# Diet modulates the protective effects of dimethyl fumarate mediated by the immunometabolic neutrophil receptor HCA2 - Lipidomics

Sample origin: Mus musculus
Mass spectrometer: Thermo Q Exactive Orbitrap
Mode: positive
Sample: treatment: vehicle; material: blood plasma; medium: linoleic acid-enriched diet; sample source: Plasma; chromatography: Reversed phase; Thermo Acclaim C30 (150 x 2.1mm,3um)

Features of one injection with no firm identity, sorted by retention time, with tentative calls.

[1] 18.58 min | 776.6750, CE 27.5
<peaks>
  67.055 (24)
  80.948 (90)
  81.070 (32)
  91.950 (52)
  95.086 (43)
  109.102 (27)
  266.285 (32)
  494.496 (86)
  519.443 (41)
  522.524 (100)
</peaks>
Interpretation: By mass alone: 109.102 C8H13+, 95.086 C7H11+, 81.070 C6H9+, 67.055 C5H7+. The spectrum may be mixed.

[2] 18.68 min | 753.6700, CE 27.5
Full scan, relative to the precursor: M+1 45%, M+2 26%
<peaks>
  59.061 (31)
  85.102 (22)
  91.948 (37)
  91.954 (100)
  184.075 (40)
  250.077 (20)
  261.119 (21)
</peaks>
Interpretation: By mass alone: 85.102 C6H13+, 59.061 C2H7N2+.

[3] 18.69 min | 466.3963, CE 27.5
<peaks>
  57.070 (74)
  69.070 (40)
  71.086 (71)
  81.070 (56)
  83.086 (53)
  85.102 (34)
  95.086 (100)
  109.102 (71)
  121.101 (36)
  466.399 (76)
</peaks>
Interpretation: Tentative composition C29H53O4+.

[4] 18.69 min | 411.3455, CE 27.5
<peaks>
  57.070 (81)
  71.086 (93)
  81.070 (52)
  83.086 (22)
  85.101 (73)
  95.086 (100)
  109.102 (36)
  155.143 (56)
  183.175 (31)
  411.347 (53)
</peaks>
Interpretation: Tentative composition C25H47O4+.
Peak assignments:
- 57.070 C4H9+
- 71.086 C5H11+
- 81.070 C6H9+
- 83.086 C6H11+
- 85.101 C6H13+
- 95.086 C7H11+
- 109.102 C8H13+
- 155.143 C10H19O+
- 183.175 C12H23O+
- 411.347 precursor

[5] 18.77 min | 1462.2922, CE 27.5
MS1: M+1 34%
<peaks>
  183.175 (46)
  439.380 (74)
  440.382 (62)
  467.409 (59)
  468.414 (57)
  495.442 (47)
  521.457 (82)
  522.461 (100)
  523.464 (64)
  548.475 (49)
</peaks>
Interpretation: No confident match or formula.

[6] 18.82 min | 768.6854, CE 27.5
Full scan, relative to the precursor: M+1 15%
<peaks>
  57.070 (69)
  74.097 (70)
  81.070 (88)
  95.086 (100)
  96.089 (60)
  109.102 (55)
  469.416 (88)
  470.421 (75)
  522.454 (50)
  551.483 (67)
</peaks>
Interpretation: By mass alone: 109.102 C8H13+, 95.086 C7H11+, 81.070 C6H9+, 74.097 C4H12N+, 57.070 C4H9+.

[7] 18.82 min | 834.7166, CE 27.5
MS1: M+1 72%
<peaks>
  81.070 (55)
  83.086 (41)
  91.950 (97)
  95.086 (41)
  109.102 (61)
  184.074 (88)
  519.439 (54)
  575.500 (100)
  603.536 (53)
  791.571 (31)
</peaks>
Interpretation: By mass alone: 109.102 C8H13+, 95.086 C7H11+, 83.086 C6H11+, 81.070 C6H9+.

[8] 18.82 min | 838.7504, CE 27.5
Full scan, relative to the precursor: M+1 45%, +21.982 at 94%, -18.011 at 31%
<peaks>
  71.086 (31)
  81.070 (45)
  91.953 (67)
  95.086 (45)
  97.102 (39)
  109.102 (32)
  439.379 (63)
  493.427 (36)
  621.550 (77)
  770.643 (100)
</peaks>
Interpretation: By mass alone: 109.102 C8H13+, 97.102 C7H13+, 95.086 C7H11+, 81.070 C6H9+, 71.086 C5H11+.

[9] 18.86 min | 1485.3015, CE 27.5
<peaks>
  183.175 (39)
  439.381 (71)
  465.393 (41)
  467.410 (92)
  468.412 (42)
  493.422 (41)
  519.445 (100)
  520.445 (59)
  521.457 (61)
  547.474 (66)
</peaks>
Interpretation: Unknown.

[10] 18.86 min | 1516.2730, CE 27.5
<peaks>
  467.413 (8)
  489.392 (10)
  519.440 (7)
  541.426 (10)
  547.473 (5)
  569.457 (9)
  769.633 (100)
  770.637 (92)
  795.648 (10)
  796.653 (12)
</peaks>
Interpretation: Ion formula C94H172NaO12+; adduct and structure open. This ion alone may not settle the call. Some main peaks are unassigned, so the spectrum may be mixed.

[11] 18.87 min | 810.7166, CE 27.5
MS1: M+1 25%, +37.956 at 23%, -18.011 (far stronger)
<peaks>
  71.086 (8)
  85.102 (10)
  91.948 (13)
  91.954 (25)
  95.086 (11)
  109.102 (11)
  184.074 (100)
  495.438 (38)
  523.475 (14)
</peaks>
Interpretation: By mass alone: 109.102 C8H13+, 95.086 C7H11+, 85.102 C6H13+, 71.086 C5H11+.

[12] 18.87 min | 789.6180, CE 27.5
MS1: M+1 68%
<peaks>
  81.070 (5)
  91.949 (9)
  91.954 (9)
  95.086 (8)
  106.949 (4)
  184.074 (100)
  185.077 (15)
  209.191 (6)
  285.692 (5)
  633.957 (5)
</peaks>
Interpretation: Likely the lipid PC 36:1 (C44H86NO8P, [M+H]+). What was isolated is the M+1 isotope of that ion.

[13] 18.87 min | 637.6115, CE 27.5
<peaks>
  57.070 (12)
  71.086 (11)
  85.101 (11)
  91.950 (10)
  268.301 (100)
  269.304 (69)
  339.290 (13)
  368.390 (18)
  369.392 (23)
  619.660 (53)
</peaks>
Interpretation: By mass alone: 85.101 C6H13+, 71.086 C5H11+, 57.070 C4H9+. The spectrum may be mixed.

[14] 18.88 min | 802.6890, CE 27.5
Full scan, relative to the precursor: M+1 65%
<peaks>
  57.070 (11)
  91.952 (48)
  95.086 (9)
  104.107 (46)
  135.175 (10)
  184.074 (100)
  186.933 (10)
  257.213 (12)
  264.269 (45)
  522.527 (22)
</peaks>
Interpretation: By mass alone: 104.107 C5H14NO+, 95.086 C7H11+, 57.070 C4H9+.

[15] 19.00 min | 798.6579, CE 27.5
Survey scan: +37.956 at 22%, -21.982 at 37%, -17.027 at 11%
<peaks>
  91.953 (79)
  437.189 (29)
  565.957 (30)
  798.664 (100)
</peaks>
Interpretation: Tentative composition C48H89NNaO6+. This ion alone may not settle the call.
